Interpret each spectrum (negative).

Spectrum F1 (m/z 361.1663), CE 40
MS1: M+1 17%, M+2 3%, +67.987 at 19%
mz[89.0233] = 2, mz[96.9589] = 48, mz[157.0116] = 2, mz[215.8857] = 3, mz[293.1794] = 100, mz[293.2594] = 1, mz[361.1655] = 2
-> Ion formula C15H30NaO6S-; adduct and structure open. Another ion of the same compound would help confirm this. Retention time: 9.0 min.

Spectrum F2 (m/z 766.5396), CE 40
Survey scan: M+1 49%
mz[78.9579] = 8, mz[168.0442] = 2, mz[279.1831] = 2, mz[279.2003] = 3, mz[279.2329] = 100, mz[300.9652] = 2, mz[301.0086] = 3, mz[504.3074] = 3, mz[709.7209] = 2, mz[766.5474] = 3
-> Ion formula C43H77NO8P-; adduct and structure open. A better scan would help confirm this. Retention time: 9.2 min.

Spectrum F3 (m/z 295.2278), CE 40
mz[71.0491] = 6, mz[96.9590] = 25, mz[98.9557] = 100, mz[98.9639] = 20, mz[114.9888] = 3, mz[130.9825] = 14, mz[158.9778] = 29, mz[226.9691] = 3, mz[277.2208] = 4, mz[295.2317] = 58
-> Ion formula probably C18H31O3-. This spectrum alone may not be enough to confirm it. The spectrum may be mixed. Retention time: 9.0 min.

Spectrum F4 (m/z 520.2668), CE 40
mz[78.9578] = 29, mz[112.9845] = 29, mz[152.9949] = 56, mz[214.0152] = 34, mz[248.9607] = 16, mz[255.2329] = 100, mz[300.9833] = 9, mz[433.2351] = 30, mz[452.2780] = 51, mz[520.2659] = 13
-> Main product ions: 152.9949 C3H6O5P-, 78.9578 O3P-. Ion formula probably C24H43NO9P-. The spectrum may be mixed. Retention time: 9.1 min.

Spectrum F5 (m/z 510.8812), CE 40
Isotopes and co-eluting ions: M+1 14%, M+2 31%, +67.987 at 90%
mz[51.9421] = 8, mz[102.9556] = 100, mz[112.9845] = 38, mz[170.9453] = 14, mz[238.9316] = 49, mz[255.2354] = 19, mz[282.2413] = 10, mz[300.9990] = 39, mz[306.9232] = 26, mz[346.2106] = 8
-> Likely inorganic or metal-containing ion. (p = 0.80). Retention time: 9.1 min.

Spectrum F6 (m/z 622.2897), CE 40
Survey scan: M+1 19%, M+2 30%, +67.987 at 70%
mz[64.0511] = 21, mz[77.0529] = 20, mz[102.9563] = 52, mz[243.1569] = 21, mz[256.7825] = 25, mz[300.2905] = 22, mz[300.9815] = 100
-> Ion formula probably C27H51ClNNaO9P-. Another ion of the same compound would help confirm this. Retention time: 9.2 min.

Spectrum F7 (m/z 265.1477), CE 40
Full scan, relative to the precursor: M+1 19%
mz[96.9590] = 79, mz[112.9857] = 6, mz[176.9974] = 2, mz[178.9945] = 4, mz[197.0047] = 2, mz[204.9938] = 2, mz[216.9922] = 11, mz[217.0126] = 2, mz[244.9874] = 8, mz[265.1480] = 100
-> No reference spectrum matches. Formula candidates: C12H25O4S- 0.12. Retention time: 9.1 min.

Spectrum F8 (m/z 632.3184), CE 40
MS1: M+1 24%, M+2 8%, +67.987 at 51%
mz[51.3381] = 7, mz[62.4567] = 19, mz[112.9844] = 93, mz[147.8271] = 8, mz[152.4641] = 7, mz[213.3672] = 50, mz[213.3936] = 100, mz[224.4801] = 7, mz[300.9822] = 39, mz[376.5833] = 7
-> Ion formula C28H52NNaO11P-; adduct and structure open. Another ion of the same compound would help confirm this. Some main peaks are unassigned, so the spectrum may be mixed. Retention time: 9.1 min.

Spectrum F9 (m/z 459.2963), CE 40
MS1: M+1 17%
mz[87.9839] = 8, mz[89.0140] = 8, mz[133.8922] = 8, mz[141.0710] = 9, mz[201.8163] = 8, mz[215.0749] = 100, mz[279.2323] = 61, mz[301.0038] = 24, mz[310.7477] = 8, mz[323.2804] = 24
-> Ion formula probably C24H43O8-. Retention time: 9.1 min.

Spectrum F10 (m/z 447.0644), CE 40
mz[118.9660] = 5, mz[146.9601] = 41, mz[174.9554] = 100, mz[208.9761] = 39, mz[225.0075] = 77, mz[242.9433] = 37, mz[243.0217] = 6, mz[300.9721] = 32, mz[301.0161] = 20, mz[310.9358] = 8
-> Likely inorganic or metal-containing ion. (p = 0.80) The spectrum may be mixed. Retention time: 9.2 min.

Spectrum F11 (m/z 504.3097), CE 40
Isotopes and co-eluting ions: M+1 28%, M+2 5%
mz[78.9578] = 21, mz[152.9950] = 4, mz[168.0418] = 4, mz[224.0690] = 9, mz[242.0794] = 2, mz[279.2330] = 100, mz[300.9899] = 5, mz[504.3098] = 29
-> Likely formula C25H48NO7P ([M-H]-, ion C25H47NO7P-). Retention time: 9.2 min.

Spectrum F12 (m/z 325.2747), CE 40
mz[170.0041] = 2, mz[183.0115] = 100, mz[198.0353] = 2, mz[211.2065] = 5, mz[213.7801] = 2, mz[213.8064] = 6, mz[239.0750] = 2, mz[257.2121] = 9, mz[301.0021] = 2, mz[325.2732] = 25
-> Ion formula probably C20H37O3-. The spectrum may be mixed. Retention time: 9.1 min.

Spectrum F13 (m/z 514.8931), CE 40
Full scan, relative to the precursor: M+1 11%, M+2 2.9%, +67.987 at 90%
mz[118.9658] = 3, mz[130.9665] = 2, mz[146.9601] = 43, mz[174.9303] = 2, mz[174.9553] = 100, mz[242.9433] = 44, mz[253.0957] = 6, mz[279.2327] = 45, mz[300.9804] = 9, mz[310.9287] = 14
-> Likely inorganic or metal-containing ion. A better scan would help confirm this. (p = 0.78). Retention time: 9.1 min.

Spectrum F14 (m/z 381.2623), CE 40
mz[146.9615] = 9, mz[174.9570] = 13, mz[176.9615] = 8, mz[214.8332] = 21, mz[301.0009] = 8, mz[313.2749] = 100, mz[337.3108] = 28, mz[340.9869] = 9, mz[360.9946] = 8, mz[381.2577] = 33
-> Ion formula probably C20H38NaO5-. Another ion of the same compound would help confirm this. The spectrum may be mixed. Retention time: 9.1 min.

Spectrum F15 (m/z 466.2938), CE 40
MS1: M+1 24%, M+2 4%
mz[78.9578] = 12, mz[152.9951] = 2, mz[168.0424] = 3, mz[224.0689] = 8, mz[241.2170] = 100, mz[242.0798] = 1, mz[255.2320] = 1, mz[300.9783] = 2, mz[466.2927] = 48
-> Likely formula C22H46NO7P ([M-H]-, ion C22H45NO7P-). Retention time: 9.1 min.

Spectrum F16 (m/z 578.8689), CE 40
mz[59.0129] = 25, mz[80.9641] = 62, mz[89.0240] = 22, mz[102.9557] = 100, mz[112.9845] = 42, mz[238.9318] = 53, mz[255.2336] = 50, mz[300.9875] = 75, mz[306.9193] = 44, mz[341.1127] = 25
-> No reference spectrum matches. No formula scored well. The spectrum may be mixed. Retention time: 9.1 min.

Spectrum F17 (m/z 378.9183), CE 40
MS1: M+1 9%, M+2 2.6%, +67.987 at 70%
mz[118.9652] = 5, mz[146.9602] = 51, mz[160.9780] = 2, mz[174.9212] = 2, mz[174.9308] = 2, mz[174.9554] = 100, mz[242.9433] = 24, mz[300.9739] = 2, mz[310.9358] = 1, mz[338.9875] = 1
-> Likely inorganic or metal-containing ion. (p = 0.80). Retention time: 9.1 min.

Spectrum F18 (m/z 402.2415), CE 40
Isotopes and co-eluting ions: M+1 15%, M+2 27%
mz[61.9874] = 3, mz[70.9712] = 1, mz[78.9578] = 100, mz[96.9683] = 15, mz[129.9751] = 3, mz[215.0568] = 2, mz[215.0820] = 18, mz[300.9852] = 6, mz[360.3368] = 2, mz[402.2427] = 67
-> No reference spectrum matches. Formula candidates: C20H37NO5P- 0.14. Retention time: 9.1 min.

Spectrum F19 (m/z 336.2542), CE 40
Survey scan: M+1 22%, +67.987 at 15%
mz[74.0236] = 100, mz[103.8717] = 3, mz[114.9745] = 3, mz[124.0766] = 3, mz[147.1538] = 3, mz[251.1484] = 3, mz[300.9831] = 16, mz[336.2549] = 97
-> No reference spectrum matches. Formula candidates: C20H34NO3- 0.88. Top candidate: [M-H]- of C20H35NO3. Retention time: 9.1 min.

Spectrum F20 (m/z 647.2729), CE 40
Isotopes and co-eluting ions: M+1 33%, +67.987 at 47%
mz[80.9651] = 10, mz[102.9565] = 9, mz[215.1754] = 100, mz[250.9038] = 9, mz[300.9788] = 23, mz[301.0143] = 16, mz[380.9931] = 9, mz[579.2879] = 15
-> Ion formula probably C28H48NaO13S-. Another ion of the same compound would help confirm this. Some main peaks are unassigned, so the spectrum may be mixed. Retention time: 9.1 min.

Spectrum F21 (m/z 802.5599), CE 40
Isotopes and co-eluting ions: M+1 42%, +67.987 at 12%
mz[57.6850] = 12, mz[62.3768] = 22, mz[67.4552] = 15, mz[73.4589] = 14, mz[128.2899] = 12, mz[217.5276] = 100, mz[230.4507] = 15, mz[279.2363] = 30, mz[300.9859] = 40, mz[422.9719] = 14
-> Ion formula C43H81NO10P-; adduct and structure open. A better scan would help confirm this. Some main peaks are unassigned, so the spectrum may be mixed. Retention time: 9.2 min.

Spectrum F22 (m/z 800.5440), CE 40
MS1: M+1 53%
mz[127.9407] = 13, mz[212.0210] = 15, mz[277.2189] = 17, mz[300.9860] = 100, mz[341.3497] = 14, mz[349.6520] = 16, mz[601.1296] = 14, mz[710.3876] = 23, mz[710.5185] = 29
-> Ion formula probably C43H79NO10P-. Retention time: 9.0 min.

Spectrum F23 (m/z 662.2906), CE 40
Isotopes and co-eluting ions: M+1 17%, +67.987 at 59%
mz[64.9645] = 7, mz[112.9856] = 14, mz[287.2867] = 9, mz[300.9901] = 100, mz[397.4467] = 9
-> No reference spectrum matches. Formula candidates: C42H42F2NO2S- 0.09; C39H43F3NO3S- 0.09. Retention time: 9.1 min.

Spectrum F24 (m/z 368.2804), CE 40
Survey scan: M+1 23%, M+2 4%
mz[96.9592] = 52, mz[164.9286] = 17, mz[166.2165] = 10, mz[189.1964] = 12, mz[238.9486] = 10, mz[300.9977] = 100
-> Ion formula probably C21H38NO4-. Some main peaks are unassigned, so the spectrum may be mixed. Retention time: 9.2 min.

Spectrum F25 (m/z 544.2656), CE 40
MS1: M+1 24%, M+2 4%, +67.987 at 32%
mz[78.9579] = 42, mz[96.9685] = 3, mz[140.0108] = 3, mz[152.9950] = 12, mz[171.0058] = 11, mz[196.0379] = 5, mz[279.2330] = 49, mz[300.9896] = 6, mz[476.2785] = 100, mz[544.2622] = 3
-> Ion formula probably C24H44NNaO9P-. Another ion of the same compound would help confirm this. Retention time: 9.1 min.

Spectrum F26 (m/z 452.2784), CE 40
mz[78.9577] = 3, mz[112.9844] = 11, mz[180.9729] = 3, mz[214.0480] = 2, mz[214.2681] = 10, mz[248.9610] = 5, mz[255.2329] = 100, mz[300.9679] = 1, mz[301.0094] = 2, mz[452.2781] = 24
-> Ion formula probably C21H43NO7P-. A better scan would help confirm this. The spectrum may be mixed. Retention time: 9.1 min.

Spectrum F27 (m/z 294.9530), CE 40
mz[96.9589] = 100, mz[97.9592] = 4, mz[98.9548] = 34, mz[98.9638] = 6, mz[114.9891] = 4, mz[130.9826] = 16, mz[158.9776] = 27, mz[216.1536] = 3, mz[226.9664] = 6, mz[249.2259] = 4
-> Likely inorganic or metal-containing ion. (p = 0.80) The spectrum may be mixed. Retention time: 9.1 min.

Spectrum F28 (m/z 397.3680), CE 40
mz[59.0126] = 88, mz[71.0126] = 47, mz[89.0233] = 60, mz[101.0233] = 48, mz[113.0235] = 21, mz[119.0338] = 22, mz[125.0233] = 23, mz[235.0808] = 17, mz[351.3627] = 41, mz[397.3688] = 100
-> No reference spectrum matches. No formula scored well. The spectrum may be mixed. Retention time: 9.0 min.

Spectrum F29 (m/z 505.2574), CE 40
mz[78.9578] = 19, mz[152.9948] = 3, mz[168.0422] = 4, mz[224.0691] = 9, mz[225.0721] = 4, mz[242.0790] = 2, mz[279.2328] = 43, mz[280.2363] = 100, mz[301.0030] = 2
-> Ion formula probably C24H42O9P-. The spectrum may be mixed. Retention time: 9.2 min.

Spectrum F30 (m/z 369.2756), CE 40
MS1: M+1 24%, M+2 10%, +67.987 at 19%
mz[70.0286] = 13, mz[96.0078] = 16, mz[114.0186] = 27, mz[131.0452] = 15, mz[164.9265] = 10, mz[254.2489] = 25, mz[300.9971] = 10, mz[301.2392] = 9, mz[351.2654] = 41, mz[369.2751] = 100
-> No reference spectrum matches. No formula scored well. Retention time: 9.0 min.

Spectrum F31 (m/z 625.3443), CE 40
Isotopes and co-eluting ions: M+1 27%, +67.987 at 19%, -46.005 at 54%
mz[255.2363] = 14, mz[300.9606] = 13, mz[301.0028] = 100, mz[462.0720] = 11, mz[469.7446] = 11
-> Ion formula probably C29H53O14-. (p = 0.70). Retention time: 9.1 min.

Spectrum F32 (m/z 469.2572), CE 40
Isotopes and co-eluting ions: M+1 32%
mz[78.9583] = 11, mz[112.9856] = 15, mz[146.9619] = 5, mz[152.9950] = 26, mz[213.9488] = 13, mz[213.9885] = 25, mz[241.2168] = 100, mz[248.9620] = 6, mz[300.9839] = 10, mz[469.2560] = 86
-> Ion formula C21H42O9P-; adduct and structure open. A better scan would help confirm this. Retention time: 9.2 min.

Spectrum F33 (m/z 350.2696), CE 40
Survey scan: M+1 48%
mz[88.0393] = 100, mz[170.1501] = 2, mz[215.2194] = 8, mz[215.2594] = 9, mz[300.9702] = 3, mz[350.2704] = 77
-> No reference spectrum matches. Formula candidates: C21H36NO3- 0.77. Top candidate: [M-H]- of C21H37NO3. Retention time: 9.2 min.

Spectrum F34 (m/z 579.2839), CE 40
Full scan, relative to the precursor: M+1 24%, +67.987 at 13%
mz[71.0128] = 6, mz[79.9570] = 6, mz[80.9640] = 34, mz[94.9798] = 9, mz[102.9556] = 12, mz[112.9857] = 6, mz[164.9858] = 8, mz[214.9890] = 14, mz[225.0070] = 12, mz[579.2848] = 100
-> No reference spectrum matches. No formula scored well. Retention time: 9.0 min.

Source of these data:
Source: Triticum aestivum
Acquired on: Thermo Q Exactive HF-X Orbitrap
Study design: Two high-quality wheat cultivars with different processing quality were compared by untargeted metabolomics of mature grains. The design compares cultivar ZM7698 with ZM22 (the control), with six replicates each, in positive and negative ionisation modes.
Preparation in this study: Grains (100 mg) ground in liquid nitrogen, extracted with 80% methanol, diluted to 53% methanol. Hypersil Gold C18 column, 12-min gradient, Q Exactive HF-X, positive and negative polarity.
Extract: 80% methanol
Method: negative polarity, C18
Strain: Zhengmai 7698
Material: grain
Title: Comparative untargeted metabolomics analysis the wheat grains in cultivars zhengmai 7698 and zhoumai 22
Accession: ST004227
